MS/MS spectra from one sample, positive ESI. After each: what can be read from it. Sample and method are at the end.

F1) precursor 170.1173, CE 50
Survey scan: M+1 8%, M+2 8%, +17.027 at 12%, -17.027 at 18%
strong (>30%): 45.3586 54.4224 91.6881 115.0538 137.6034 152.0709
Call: Tentative composition C9H16NO2+. Some main peaks are unassigned, so the spectrum may be mixed. It comes off at 3.2 min.

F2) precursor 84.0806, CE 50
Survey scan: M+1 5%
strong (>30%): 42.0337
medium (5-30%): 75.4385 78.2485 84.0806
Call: C5H10N+; most likely C5H9N as [M+H]+. No structure assigned. A better scan would help confirm this. It comes off at 3.2 min.
Peak formulas, by exact mass: m/z 42.0337 C2H4N+ (loss of C3H6); m/z 84.0806 precursor
Chance of each structure for C5H9N [M+H]+: Pentanenitrile, CCCCC#N: 0.13; other: 0.87

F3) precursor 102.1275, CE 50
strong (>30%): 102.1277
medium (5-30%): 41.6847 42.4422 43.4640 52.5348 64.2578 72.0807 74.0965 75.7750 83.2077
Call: The ion is C6H16N+. A better scan would help confirm this. It comes off at 3.2 min.

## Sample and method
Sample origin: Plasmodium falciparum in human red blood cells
Mass spectrometer: Thermo Orbitrap Exploris 240
Sample metadata: material: red blood cells; strain: PfD7-GFP; health: infected; dose: 41 µM; time: 8 h; chromatography: HILIC; Atlantis Premier BEH Z-HILIC (100 x 2.1mm, 1.7um)
Study: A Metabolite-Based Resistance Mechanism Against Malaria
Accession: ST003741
